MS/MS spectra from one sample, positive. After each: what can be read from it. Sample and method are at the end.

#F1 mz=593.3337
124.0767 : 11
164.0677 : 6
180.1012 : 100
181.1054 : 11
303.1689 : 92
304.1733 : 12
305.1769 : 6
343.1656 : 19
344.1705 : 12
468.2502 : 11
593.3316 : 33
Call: Tentatively Urobilinogen, CCC1=C(C)C(Cc2[nH]c(Cc3[nH]c(CC4NC(=O)C(C)=C4CC)c(C)c3CCC(=O)O)c(CCC(=O)O)c2C)NC1=O (C33H44N4O6, [M+H]+). tR 5.9 min.
Peaks: 180.1012 C10H14NO2+ | 303.1689 C17H23N2O3+ | 343.1656 C19H23N2O4+ | 593.3316 C33H45N4O6+ precursor
Candidates for C33H44N4O6 [M+H]+, with the chance of each: Urobilinogen, CCC1=C(C)C(Cc2[nH]c(Cc3[nH]c(CC4NC(=O)C(C)=C4CC)c(C)c3CCC(=O)O)c(CCC(=O)O)c2C)NC1=O: 0.68 | CCC1=C(C)C(Cc2[nH]c(Cc3[nH]c(CC4NC(=O)C(CC)=C4C)c(C)c3CCC(=O)O)c(CCC(=O)O)c2C)NC1=O: 0.06 | not listed: 0.26

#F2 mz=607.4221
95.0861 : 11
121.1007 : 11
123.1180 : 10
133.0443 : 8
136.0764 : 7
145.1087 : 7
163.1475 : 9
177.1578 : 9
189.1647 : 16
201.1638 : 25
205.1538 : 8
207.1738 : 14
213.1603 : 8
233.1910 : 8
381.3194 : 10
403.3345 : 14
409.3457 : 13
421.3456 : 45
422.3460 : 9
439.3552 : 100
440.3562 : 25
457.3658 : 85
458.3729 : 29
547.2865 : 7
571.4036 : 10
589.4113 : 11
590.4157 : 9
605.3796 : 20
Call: Likely formula C35H58O8 ([M+H]+, ion C35H59O8+). Class: Prenol lipids. tR 6.0 min.
Peaks: 95.0861 C7H11+ | 121.1007 C9H13+ | 163.1475 C12H19+ | 189.1647 C14H21+ | 201.1638 C15H21+ | 207.1738 C14H23O+ | 233.1910 C16H25O+ | 409.3457 C29H45O+ | 439.3552 C30H47O2+ | 457.3658 C30H49O3+ | 458.3729 C30H50O3+• | 589.4113 C35H57O7+

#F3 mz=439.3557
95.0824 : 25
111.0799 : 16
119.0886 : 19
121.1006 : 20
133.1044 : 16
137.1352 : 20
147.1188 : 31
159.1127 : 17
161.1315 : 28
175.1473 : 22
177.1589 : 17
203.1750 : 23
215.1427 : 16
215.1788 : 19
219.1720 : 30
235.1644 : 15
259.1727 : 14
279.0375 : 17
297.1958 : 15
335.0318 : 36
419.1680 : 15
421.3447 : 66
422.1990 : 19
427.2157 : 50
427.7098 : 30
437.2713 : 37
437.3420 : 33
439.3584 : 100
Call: Ion formula C30H47O2+; adduct and structure open. Much of the strong signal is not assigned to this ion. tR 6.0 min.

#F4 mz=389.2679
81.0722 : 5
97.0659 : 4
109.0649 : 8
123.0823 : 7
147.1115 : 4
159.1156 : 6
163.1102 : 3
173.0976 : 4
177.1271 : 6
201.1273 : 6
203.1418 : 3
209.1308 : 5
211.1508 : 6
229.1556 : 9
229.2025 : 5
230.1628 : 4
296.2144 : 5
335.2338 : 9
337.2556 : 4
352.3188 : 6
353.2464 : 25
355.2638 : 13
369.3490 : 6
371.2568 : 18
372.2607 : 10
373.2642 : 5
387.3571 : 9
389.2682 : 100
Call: Likely formula C24H36O4 ([M+H]+, ion C24H37O4+). tR 6.0 min.

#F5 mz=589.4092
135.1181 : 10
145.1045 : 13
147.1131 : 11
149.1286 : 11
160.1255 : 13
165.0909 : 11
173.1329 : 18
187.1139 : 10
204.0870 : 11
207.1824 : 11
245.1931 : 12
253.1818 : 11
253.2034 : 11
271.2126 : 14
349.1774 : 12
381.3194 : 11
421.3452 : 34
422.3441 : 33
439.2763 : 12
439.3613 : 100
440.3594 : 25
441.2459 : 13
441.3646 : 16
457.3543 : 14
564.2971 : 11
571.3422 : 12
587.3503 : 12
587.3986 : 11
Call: Best ion formula, uncertain: C35H57O7+. This scan alone may not settle the call. Much of the strong signal is not assigned to this ion. tR 6.0 min.

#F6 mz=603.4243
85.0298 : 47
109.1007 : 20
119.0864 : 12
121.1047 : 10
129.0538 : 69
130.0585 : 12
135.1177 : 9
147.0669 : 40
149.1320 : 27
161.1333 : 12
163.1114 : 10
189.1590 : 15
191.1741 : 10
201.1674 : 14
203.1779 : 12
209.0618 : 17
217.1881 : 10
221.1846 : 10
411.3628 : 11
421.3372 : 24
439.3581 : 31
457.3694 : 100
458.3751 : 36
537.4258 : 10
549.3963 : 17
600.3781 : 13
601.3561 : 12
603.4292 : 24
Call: Best ion formula, uncertain: C36H59O7+. tR 6.0 min.
Peaks: 109.1007 C8H13+ | 119.0864 C9H11+ | 129.0538 C6H9O3+ | 135.1177 C10H15+ | 149.1320 C11H17+ | 161.1333 C12H17+ | 163.1114 C11H15O+ | 203.1779 C15H23+ | 411.3628 C29H47O+ | 439.3581 C30H47O2+ | 457.3694 C30H49O3+ | 549.3963 C36H53O4+ | 603.4292 C36H59O7+ precursor
Candidates for C36H58O7 [M+H]+, with the chance of each: CC1OC(OC2CCC3(C)C(CCC4(C)C3CCC3C5C6OC(=O)C5(CCC6(C)C)CCC34C)C2(C)C)C(O)C(O)C1O: 0.21 | C=C(C)C1CCC2(C(=O)O)CCC3(C)C(CCC4C5(C)CCC(OC6OC(C)C(O)C(O)C6O)C(C)(C)C5CCC43C)C12: 0.08 | CC1(C(=O)O)CCC2(C)CCC3(C)C(=CCC4C5(C)CCC(OC6CC(O)C(O)C(CO)O6)C(C)(C)C5CCC43C)C2C1: 0.05 | C=C(C)C1CCC2(C(=O)OC3OC(C)C(O)C(O)C3O)CCC3(C)C(CCC4C5(C)CCC(O)C(C)(C)C5CCC43C)C12: 0.05 | CC1OC(OC2CCC3(C)C(CCC4(C)C3CC=C3C5CC(C)(C)CCC5(C(=O)O)CCC34C)C2(C)C)C(O)C(O)C1O: 0.03 | not listed: 0.58

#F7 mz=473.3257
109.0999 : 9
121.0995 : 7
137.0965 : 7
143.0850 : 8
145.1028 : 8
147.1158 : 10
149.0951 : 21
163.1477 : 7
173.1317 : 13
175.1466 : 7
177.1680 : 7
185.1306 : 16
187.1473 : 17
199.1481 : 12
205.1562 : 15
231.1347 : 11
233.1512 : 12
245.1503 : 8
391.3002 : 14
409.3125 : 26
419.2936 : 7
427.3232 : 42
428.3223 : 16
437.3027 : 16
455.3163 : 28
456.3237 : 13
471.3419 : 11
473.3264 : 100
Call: Ion formula C29H45O5+; adduct and structure open. This scan alone may not settle the call. tR 6.0 min.

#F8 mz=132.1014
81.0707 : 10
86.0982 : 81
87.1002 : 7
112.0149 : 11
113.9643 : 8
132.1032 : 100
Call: Ion formula C6H14NO2+; adduct and structure open. tR 6.1 min.

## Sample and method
Organism: Mus musculus
MS platform: maXis
Study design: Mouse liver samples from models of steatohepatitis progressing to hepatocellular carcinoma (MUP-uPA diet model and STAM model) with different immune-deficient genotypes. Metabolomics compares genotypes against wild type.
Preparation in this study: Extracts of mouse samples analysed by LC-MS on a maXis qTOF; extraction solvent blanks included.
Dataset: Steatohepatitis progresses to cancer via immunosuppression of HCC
